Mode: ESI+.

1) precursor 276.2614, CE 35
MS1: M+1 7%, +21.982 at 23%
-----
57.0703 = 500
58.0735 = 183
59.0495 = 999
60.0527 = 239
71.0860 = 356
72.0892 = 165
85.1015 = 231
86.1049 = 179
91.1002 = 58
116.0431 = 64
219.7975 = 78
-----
Ion C16H35O3+, likely [M+H]+ of C16H34O3; structure open. What was isolated is the M+1 isotope of that ion. RT = 191 s

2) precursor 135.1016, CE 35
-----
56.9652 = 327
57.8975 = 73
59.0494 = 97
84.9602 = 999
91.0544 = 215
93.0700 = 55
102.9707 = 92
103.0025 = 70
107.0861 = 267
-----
Tentative composition C6H15O3+. Some main peaks are unassigned, so the spectrum may be mixed. The spectrum may be mixed. RT = 192 s

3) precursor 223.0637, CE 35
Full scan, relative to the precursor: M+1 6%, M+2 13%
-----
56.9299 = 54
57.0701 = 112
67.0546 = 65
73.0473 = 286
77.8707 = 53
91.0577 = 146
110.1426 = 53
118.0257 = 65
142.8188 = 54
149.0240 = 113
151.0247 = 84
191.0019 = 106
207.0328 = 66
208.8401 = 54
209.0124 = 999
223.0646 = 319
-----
Likely metal adduct ion. RT = 193 s

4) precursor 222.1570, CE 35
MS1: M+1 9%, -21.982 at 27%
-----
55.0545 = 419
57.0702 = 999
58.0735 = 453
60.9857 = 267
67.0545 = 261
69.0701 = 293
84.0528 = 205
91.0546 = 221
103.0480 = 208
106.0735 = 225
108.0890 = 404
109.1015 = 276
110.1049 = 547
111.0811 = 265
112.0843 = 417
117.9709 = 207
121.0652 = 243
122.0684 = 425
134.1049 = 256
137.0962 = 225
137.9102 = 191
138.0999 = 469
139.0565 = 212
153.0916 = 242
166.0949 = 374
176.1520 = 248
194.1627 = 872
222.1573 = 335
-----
Ion formula C14H21O2+; adduct and structure open. What was isolated is the M+1 isotope of that ion. RT = 193 s

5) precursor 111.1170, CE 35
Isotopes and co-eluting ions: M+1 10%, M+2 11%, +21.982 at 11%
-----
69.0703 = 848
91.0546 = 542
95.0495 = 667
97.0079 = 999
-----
Ion formula C8H15+; adduct and structure open. RT = 193 s

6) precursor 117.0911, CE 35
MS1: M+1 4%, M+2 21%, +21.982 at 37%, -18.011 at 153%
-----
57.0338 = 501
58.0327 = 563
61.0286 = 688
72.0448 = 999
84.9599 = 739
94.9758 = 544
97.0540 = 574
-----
Ion C6H13O2+, likely [M+H]+ of C6H12O2; structure open. Some main peaks are unassigned, so the spectrum may be mixed. RT = 194 s

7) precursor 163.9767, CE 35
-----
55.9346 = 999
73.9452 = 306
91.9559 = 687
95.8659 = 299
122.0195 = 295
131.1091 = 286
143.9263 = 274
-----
Reads as iron adduct ion (FeC3H8O4+). RT = 194 s

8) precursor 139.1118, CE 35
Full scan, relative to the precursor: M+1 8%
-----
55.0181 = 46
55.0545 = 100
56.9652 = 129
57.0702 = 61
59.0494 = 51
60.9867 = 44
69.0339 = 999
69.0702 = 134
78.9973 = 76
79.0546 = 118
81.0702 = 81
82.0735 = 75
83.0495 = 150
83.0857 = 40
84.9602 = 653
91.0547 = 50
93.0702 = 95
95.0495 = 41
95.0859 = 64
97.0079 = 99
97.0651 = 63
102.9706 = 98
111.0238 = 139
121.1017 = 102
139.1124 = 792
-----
Ion C9H15O+, likely [M+H]+ of C9H14O; structure open. Likely class: Organooxygen compounds. RT = 195 s.
Peak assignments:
- 55.0181: C3H3O+ loss of C6H12
- 55.0545: C4H7+ loss of C5H8O
- 57.0702: C4H9+ loss of C5H6O
- 59.0494: C3H7O+ loss of C6H8
- 69.0339: C4H5O+ loss of C5H10
- 69.0702: C5H9+ loss of C4H6O
- 79.0546: C6H7+ loss of C3H8O
- 81.0702: C6H9+ loss of C3H6O
- 83.0495: C5H7O+ loss of C4H8
- 83.0857: C6H11+ loss of C3H4O
- 91.0547: C7H7+ loss of C2H8O
- 93.0702: C7H9+ loss of C2H6O
- 95.0495: C6H7O+ loss of C3H8
- 95.0859: C7H11+ loss of C2H4O
- 97.0651: C6H9O+ loss of C3H6
- 121.1017: C9H13+ loss of H2O
- 139.1124: precursor
Candidates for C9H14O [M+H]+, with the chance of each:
- 49% Isophorone, CC1=CC(=O)CC(C)(C)C1
- 9% 3,4,5-trimethylcyclohex-2-en-1-one, CC1=CC(=O)CC(C)C1C
- 5% 3,5-dimethylcyclohept-2-en-1-one, CC1=CC(=O)CCC(C)C1
- 5% 5-ethyl-3-methylcyclohex-2-en-1-one, CCC1CC(=O)C=C(C)C1
- 32% not listed

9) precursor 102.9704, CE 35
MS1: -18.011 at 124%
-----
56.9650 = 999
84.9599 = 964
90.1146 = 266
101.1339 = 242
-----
Likely inorganic or metal-containing ion. RT = 195 s

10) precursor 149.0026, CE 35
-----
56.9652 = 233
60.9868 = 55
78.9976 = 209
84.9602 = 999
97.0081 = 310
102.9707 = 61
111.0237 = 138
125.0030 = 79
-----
Reads as calcium adduct ion (CaC5H5N2O+). The spectrum may be mixed. RT = 195 s

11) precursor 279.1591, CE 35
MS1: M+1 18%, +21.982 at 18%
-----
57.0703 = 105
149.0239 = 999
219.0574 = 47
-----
Likely Dibutyl phthalate, CCCCOC(=O)c1ccccc1C(=O)OCCCC or a close isomer (C16H22O4, [M+H]+). Likely class: Benzene and substituted derivatives. RT = 195 s.
Peak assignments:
- 57.0703: C4H9+
- 149.0239: C8H5O3+ loss of C8H18O
Candidates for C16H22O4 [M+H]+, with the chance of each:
- 82% Dibutyl phthalate, CCCCOC(=O)c1ccccc1C(=O)OCCCC
- 6% Diisobutyl phthalate, CC(C)COC(=O)c1ccccc1C(=O)OCC(C)C
- 12% not listed

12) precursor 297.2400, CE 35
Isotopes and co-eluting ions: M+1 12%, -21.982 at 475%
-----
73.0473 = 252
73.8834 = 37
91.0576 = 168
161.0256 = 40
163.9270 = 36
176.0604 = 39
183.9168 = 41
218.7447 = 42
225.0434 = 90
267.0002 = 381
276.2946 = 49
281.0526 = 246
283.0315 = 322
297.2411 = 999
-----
Ion formula C16H34NaO3+; adduct and structure open. This ion alone may not settle the call. Some main peaks are unassigned, so the spectrum may be mixed. RT = 196 s

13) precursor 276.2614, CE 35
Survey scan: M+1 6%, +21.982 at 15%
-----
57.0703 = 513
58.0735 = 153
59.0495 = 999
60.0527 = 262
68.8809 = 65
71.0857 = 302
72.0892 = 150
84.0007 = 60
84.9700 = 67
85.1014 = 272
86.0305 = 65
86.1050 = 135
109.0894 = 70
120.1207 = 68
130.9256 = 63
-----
Ion C16H35O3+, likely [M+H]+ of C16H34O3; structure open. What was isolated is the M+1 isotope of that ion. RT = 196 s

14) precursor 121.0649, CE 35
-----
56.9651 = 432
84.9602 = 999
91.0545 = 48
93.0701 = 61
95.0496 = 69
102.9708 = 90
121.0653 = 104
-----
Tentative composition C8H9O+. The call may need more than this one scan. Some main peaks are unassigned, so the spectrum may be mixed. The spectrum may be mixed. RT = 197 s

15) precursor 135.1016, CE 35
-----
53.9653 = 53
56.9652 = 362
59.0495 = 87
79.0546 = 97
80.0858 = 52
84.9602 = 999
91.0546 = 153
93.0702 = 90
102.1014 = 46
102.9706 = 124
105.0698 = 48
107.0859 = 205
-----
Tentative composition C6H15O3+. Some main peaks are unassigned, so the spectrum may be mixed. The spectrum may be mixed. RT = 197 s

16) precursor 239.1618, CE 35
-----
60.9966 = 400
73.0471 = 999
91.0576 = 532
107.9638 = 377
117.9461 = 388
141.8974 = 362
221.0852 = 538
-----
Likely siloxane background ion. This scan alone may not settle the call. The spectrum may be mixed. RT = 197 s

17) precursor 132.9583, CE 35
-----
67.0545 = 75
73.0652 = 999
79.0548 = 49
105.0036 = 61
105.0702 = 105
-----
Not annotated. The spectrum may be mixed. RT = 197 s

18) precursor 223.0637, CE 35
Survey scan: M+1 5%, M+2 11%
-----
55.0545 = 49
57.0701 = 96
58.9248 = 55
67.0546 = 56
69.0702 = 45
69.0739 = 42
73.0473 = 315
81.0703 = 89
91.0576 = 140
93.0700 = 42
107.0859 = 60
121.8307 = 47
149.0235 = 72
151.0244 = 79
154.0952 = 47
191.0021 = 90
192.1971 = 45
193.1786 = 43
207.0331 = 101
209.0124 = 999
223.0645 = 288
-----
Fragments with one fitting formula: 107.0859 C8H11+, 81.0703 C6H9+, 67.0546 C5H7+, 57.0701 C4H9+. RT = 198 s

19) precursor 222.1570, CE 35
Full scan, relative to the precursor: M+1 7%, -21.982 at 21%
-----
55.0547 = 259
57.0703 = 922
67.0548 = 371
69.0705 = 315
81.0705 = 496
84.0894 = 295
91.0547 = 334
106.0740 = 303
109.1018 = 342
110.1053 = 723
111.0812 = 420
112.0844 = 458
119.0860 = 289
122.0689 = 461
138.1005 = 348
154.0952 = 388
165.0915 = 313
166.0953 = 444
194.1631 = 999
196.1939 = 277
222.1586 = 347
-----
Ion formula C14H21O2+; adduct and structure open. What was isolated is the M+1 isotope of that ion. RT = 199 s

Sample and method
Species: Vibrio cholerae
Mass spectrometer: Thermo Fusion Orbitrap
Sample: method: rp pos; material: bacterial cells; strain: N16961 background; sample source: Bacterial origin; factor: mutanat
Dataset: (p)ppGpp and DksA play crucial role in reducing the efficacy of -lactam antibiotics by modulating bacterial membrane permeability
